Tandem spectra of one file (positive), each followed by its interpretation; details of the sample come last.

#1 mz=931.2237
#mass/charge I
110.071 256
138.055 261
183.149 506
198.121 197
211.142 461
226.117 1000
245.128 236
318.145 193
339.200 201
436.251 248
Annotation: By mass alone: 138.055 C7H8NO2+. RT = 298 s

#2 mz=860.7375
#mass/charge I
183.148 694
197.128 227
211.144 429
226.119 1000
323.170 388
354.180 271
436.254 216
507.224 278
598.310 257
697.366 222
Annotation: No confident match or formula. RT = 299 s

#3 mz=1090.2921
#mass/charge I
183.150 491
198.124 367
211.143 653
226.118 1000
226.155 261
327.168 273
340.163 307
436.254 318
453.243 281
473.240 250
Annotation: No annotation. RT = 304 s

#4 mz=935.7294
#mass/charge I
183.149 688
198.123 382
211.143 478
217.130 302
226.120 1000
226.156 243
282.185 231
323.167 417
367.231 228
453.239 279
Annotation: No confident match or formula. RT = 306 s

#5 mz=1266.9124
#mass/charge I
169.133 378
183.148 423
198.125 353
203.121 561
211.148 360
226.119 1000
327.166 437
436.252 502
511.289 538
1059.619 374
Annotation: Unassigned. RT = 309 s

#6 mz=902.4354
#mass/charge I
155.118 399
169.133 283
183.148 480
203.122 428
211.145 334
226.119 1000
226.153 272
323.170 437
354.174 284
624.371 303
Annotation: By mass alone: 169.133 C9H17N2O+. RT = 312 s

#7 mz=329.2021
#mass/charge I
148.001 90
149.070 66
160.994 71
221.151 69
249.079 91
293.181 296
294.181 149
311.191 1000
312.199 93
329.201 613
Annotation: Losses from the precursor: H2O to 311.191, 2 H2O to 293.181. RT = 475 s

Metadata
Source: Homo sapiens
Acquired on: maXis
Material: breast milk
Method: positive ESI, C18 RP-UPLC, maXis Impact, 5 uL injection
Extract: methanol-water (4:1)
Clinical group: healthy
